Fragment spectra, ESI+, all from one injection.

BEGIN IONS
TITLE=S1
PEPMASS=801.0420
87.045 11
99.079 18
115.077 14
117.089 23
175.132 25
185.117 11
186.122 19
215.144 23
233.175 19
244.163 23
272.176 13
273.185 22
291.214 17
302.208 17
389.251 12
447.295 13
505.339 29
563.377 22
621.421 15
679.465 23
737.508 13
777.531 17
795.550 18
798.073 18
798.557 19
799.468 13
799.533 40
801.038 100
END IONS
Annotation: Small ions: 87.045 C4H7O2+. RT 530 s.

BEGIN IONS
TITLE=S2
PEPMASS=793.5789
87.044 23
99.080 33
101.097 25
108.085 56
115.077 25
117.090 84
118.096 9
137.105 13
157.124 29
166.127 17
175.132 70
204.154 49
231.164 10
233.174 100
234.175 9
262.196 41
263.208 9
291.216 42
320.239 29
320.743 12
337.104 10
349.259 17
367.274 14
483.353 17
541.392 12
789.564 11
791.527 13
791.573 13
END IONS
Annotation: Small ions: 101.097 C6H13O+, 87.044 C4H7O2+. RT 527 s.

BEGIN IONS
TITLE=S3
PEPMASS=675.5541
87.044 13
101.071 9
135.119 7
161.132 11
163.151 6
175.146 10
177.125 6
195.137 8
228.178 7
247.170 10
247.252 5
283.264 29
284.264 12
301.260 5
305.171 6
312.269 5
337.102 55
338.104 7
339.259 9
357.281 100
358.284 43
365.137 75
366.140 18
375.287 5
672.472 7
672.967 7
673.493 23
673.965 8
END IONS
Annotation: Best ion formula, uncertain: C42H75O6+. RT 534 s.

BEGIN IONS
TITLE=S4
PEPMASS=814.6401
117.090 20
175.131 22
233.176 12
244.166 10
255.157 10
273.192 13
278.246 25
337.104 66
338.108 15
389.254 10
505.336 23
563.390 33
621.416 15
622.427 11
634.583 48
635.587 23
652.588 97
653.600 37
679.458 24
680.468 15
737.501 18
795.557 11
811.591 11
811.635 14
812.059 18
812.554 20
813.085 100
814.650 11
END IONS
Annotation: Neutral losses: C6H10O5 to 652.588. Best ion formula, uncertain: C46H88NO10+. A better scan would help confirm this. RT 530 s.

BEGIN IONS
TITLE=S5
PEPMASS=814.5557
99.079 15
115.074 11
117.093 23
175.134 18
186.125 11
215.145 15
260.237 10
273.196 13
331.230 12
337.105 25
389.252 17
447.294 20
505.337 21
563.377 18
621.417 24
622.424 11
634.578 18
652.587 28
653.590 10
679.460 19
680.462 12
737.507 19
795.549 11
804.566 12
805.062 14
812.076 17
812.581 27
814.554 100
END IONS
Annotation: Best ion formula, uncertain: C42H82NNaO10P+. A better scan would help confirm this. RT 529 s.

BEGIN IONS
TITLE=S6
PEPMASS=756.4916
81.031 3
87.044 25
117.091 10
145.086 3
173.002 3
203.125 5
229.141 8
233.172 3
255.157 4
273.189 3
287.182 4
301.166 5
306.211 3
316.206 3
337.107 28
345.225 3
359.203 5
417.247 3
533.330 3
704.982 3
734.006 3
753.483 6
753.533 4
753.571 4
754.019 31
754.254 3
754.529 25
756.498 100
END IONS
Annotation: Small ions: 145.086 C7H13O3+, 117.091 C6H13O2+, 87.044 C4H7O2+. RT 522 s.

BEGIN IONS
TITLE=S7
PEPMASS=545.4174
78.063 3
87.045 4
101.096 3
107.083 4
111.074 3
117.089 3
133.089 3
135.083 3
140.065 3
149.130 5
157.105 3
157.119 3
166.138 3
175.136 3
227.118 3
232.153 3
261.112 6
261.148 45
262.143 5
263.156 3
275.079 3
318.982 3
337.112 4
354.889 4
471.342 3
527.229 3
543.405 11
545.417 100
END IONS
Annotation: Best ion formula, uncertain: C34H57O5+. A better scan would help confirm this. RT 532 s.

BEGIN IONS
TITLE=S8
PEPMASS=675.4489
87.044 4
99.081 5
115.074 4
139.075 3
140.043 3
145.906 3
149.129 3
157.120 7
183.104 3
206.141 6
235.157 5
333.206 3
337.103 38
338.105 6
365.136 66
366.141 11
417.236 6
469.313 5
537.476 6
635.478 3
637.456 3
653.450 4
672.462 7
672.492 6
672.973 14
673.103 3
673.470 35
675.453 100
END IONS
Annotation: Small ions: 99.081 C6H11O+, 87.044 C4H7O2+. RT 528 s.

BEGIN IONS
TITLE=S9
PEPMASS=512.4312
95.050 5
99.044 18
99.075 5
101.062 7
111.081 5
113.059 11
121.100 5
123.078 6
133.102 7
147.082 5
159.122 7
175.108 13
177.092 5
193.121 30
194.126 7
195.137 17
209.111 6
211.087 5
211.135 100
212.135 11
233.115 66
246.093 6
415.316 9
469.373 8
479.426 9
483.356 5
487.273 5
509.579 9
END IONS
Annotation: Best ion formula, uncertain: C30H58NO5+. Another ion of the same compound would help confirm this. RT 526 s.

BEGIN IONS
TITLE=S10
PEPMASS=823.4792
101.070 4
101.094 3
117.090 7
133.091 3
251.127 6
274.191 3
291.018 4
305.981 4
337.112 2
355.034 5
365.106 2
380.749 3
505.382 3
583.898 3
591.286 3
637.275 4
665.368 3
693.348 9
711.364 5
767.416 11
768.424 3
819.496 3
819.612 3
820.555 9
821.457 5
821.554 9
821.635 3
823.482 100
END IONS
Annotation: Neutral losses: C4H8 to 767.416. Ion formula C42H72NaO14+; adduct and structure open. A better scan would help confirm this. RT 524 s.

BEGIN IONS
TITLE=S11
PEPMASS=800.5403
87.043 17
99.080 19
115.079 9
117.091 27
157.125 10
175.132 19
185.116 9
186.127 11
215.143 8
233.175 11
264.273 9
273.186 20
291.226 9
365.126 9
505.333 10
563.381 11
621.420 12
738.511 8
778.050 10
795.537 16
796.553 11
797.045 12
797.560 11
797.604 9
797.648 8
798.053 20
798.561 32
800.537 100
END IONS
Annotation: Best ion formula, uncertain: C43H79NO10P+. A better scan would help confirm this. RT 531 s.

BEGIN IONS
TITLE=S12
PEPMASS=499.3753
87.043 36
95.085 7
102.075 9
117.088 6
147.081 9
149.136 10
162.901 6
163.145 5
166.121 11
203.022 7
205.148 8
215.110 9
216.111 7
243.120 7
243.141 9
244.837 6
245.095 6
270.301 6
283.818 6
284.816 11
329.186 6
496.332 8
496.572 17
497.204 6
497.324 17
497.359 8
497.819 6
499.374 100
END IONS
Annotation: Best ion formula, uncertain: C30H52NaO4+. A better scan would help confirm this. RT 525 s.

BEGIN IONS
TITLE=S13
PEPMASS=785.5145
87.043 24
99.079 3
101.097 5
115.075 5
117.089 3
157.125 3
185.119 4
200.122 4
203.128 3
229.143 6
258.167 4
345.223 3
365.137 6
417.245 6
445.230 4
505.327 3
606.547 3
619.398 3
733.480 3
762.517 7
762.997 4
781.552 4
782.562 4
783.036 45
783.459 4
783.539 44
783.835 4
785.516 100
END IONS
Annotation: Small ions: 101.097 C6H13O+, 87.043 C4H7O2+. RT 530 s.

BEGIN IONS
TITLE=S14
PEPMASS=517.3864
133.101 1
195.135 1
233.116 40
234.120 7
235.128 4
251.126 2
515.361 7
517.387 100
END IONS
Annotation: Best ion formula, uncertain: C30H54NaO5+. Another ion of the same compound would help confirm this. RT 526 s.

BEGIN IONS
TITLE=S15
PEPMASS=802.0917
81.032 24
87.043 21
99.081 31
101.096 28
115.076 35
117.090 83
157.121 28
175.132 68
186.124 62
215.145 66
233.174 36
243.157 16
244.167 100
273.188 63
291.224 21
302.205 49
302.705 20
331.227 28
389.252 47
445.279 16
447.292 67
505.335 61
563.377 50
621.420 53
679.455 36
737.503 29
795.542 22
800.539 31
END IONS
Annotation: Small ions: 99.081 C6H11O+. RT 527 s.

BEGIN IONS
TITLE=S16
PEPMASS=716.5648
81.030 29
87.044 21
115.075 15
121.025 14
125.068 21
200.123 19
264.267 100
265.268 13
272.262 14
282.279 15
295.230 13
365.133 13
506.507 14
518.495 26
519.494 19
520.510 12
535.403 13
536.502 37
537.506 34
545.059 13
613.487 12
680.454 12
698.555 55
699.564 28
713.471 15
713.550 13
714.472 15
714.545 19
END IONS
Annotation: Neutral losses: H2O to 698.555, C6H12O6 to 536.502. Likely formula C40H77NO9 ([M+H]+, ion C40H78NO9+). RT 531 s.

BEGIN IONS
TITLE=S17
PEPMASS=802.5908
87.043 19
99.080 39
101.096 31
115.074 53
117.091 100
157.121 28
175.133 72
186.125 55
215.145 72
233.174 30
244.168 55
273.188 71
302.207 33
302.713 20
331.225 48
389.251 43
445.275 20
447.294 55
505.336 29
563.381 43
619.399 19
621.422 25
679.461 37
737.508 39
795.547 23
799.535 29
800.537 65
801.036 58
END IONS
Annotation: Small ions: 101.096 C6H13O+, 87.043 C4H7O2+. RT 528 s.

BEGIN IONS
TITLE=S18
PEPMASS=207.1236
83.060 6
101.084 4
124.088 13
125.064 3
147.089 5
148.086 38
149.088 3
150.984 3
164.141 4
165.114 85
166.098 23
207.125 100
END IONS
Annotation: Likely formula C10H14N4O ([M+H]+, ion C10H15N4O+). RT 529 s.

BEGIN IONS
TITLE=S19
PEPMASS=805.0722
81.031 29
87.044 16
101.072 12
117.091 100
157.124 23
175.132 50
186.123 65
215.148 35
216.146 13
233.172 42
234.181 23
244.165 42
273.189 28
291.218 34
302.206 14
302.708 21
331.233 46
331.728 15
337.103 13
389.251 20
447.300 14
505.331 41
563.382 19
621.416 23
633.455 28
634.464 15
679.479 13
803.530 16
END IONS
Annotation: Small ions: 101.072 C4H9N2O+, 87.044 C4H7O2+. RT 522 s.

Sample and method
Organism: Homo sapiens
Acquired on: maXis
Material: feces
Study: Danone fermentation study
